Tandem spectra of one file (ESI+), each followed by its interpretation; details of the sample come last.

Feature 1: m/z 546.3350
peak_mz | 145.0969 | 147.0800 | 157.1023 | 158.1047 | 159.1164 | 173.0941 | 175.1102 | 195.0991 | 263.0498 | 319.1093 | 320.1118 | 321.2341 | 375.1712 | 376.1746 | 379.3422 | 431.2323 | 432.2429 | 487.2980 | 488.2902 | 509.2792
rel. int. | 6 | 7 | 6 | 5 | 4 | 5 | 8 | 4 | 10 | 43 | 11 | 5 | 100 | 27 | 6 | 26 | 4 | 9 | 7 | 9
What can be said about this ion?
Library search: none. No formula scored well. Low-mass fragments fit 157.1023 C12H13+, 145.0969 C6H13N2O2+. Elutes at 409 s.

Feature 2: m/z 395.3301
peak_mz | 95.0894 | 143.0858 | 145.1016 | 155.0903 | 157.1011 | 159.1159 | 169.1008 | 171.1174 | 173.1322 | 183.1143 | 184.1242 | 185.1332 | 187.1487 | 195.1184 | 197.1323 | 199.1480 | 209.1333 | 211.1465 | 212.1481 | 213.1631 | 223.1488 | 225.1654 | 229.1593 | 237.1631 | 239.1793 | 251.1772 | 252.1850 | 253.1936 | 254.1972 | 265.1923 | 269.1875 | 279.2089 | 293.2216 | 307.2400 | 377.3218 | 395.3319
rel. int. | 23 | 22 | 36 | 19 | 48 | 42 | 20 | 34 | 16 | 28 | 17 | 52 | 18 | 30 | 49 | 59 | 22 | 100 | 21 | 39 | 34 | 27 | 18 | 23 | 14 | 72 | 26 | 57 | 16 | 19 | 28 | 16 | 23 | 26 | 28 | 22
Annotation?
Composition C28H43O+; not identified further. Class: Steroids and steroid derivatives. Elutes at 429 s.
Candidates, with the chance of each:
- 16% Cerevisterol, CC(C)C(C)C=CC(C)C1CCC2C3=CC(O)C4(O)CC(O)CCC4(C)C3CCC21C as [M+H-2H2O]+
- 14% ergosta-5,7,22,24(28)-tetraen-3beta-ol, C=C(C=CC(C)C1CCC2C3=CC=C4CC(O)CCC4(C)C3CCC21C)C(C)C as [M+H]+
- 6% 2beta,3beta,12alpha-trihydroxyergosta-7,22-diene, CC(C)C(C)C=CC(C)C1CCC2C3=CCC4CC(O)C(O)CC4(C)C3CC(O)C21C as [M+H-2H2O]+
- 64% other
Peaks:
- 395.3319 = C28H43O+ precursor
- 377.3218 = C28H41+ (H2O lost)
- 239.1793 = C18H23+
- 237.1631 = C18H21+
- 229.1593 = C16H21O+
- 225.1654 = C17H21+
- 223.1488 = C17H19+
- 213.1631 = C16H21+
- 209.1333 = C16H17+
- 199.1480 = C15H19+
- 197.1323 = C15H17+
- 195.1184 = C15H15+
- 187.1487 = C14H19+
- 185.1332 = C14H17+
- 184.1242 = C14H16+•
- 173.1322 = C13H17+
- 171.1174 = C13H15+
- 169.1008 = C13H13+
- 157.1011 = C12H13+
- 145.1016 = C11H13+
- 143.0858 = C11H11+

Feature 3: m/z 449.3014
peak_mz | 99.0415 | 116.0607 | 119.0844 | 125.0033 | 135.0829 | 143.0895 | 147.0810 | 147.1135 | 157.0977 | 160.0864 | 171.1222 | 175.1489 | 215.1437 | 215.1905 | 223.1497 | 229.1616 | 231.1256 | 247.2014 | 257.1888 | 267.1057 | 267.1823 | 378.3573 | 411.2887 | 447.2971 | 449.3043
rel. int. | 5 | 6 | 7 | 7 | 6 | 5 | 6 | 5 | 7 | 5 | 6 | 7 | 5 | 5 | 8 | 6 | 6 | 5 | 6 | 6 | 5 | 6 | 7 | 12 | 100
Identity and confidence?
Best ion formula, uncertain: C28H42NaO3+. Another ion of the same compound would help confirm this. Elutes at 454 s.

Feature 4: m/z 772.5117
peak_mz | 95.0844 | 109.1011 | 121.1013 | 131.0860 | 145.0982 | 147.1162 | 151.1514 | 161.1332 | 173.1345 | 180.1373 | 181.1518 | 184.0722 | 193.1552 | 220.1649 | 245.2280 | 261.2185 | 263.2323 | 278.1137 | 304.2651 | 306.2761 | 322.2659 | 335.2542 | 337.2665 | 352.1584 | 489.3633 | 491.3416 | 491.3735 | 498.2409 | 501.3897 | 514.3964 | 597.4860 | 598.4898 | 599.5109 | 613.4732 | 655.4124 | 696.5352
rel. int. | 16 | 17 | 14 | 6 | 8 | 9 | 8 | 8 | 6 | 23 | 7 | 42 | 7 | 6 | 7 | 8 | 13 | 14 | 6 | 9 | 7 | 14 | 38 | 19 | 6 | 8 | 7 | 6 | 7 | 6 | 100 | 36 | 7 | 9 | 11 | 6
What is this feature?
Best ion formula, uncertain: C41H75NO10P+. Elutes at 476 s.
Peaks:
- 655.4124 = C39H60O6P+
- 613.4732 = C39H66O3P+
- 491.3735 = C30H51O5+
- 304.2651 = C20H34NO+
- 245.2280 = C18H29+
- 161.1332 = C12H17+
- 131.0860 = C10H11+
- 121.1013 = C9H13+
- 109.1011 = C8H13+

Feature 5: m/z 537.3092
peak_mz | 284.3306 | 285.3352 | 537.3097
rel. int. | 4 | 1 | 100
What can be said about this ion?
Best ion formula, uncertain: C31H47NaO4P+. Another ion of the same compound would help confirm this. Elutes at 495 s.

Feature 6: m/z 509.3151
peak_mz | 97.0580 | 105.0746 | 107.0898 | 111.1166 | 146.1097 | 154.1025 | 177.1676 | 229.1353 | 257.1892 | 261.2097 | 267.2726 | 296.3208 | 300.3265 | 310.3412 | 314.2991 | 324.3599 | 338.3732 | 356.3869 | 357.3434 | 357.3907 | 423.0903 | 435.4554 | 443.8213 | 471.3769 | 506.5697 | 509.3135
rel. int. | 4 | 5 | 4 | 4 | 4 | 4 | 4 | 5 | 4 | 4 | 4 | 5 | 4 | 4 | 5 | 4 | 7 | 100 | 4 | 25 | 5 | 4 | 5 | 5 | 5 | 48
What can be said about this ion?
Composition C30H47NaO3P+; not identified further. Another ion of the same compound would help confirm this. Some main peaks are unassigned, so the spectrum may be mixed. Elutes at 518 s.

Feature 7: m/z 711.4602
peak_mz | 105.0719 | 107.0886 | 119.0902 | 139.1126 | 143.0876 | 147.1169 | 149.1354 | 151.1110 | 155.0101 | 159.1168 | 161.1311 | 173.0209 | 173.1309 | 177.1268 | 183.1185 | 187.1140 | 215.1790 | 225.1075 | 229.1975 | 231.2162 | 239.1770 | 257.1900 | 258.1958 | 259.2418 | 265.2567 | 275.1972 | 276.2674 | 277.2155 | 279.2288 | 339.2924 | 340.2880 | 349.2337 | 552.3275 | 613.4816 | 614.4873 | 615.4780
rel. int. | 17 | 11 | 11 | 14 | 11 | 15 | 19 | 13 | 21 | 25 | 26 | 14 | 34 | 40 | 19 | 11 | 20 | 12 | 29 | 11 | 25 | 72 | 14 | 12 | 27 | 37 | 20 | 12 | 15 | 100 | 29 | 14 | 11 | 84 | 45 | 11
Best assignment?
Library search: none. No formula scored well. Low-mass fragments fit 159.1168 C12H15+, 147.1169 C11H15+, 139.1126 C9H15O+. Elutes at 529 s.

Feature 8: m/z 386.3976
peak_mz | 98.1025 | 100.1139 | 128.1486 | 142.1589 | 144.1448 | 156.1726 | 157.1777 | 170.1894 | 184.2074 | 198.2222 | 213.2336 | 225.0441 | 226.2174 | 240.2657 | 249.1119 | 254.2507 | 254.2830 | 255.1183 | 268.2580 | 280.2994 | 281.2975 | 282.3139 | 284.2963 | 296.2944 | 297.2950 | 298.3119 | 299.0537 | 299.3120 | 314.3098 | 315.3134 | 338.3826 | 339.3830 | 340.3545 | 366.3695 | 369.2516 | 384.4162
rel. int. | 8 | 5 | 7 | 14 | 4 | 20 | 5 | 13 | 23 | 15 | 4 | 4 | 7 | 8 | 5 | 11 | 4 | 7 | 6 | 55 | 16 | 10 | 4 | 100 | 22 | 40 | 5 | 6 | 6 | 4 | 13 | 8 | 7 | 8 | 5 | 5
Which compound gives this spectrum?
Best ion formula, uncertain: C24H52NO2+. A better scan would help confirm this. Some main peaks are unassigned, so the spectrum may be mixed. Elutes at 540 s.

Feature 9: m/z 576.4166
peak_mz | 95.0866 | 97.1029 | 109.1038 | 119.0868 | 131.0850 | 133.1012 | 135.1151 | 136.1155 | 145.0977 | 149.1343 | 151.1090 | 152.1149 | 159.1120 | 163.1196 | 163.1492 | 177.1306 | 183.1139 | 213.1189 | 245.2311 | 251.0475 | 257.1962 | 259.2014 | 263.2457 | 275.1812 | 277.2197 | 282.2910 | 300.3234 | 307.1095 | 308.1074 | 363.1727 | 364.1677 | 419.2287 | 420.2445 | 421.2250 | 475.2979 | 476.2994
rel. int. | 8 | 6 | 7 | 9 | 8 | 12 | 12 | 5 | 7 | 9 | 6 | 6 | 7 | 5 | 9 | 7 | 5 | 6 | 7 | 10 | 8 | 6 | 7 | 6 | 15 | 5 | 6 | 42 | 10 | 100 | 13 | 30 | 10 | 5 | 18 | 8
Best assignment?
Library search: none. No formula scored well. Low-mass fragments fit 163.1492 C12H19+, 133.1012 C10H13+, 131.0850 C10H11+, 95.0866 C7H11+. Elutes at 540 s.

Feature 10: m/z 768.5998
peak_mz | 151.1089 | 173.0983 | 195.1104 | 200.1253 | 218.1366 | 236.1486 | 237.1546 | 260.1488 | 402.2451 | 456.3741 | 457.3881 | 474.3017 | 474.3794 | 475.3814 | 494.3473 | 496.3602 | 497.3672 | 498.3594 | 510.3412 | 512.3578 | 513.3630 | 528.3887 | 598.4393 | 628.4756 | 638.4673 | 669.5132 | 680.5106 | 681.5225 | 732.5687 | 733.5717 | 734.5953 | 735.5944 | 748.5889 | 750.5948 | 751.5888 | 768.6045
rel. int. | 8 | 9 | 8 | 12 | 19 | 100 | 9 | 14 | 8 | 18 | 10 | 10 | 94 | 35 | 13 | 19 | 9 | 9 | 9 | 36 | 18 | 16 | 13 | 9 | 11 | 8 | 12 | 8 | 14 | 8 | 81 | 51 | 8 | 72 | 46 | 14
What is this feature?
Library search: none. No formula scored well. Neutral losses: H2O to 750.5948. Elutes at 546 s.

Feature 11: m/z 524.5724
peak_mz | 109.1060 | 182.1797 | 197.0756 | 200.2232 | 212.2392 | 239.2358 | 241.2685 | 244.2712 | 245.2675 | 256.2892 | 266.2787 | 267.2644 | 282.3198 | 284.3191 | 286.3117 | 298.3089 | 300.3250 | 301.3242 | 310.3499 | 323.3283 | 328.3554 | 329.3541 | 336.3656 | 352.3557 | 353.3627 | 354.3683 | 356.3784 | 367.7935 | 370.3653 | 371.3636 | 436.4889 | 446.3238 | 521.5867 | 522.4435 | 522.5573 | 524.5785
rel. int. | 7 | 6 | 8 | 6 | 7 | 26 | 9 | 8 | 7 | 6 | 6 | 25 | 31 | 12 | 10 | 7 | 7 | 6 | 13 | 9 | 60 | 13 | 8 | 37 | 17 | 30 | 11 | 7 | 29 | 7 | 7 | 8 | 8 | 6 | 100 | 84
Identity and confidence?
Best ion formula, uncertain: C35H74NO+. A better scan would help confirm this. Elutes at 628 s.

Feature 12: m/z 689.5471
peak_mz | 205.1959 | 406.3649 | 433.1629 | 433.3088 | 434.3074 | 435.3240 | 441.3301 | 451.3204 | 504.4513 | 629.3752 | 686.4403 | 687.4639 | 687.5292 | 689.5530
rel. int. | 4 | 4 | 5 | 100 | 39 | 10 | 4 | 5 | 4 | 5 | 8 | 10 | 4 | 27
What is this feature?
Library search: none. Formula candidates: C38H77N2O6S+ (score 0.09, explains 73%). Elutes at 692 s.

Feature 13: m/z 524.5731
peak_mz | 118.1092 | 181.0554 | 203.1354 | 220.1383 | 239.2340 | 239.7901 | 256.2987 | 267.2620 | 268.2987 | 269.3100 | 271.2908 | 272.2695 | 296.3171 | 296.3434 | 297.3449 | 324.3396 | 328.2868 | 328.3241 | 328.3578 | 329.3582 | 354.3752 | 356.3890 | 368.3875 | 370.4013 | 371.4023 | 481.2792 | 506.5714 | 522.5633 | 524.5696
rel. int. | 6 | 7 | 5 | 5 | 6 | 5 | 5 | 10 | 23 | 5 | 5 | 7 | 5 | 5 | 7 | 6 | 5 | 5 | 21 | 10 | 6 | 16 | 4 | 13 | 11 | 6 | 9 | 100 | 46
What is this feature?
Best ion formula, uncertain: C35H74NO+. A better scan would help confirm this. Elutes at 706 s.

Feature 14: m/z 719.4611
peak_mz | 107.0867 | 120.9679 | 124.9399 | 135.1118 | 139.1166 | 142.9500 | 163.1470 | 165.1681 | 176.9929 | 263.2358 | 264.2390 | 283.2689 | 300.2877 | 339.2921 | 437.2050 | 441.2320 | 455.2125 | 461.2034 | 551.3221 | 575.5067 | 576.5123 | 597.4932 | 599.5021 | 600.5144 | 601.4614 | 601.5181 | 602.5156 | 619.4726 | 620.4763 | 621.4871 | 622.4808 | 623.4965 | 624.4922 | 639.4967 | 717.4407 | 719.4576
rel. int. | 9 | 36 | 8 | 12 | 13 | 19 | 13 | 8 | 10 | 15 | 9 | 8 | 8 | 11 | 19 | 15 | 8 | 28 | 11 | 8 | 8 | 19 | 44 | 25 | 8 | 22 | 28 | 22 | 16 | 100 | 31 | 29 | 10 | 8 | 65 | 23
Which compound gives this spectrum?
Likely the lipid PA 36:4 (C39H69O8P, [M+Na]+). Elutes at 728 s.

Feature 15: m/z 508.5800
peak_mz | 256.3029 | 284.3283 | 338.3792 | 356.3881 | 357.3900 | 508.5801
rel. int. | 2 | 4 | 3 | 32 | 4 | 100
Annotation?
Best ion formula, uncertain: C35H74N+. A better scan would help confirm this. Elutes at 729 s.

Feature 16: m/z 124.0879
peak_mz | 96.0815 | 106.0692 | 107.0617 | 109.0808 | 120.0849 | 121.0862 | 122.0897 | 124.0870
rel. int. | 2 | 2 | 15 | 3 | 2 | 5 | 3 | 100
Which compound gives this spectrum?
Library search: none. No formula scored well. Neutral losses: NH3 to 107.0617. Low-mass fragments fit 96.0815 C6H10N+. Elutes at 733 s.

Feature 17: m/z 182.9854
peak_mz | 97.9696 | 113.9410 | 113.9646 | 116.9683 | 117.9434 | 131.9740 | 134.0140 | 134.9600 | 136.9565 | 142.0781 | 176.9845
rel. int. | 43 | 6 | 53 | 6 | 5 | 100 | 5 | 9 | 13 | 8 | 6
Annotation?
Likely inorganic or metal-containing ion. Elutes at 793 s.

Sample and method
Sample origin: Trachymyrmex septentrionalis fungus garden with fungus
Instrument: maXis
Strain: JKS1884
Material: fungus garden
Method: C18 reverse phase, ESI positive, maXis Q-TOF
Extract: dichloromethane-methanol 2:1
Dataset: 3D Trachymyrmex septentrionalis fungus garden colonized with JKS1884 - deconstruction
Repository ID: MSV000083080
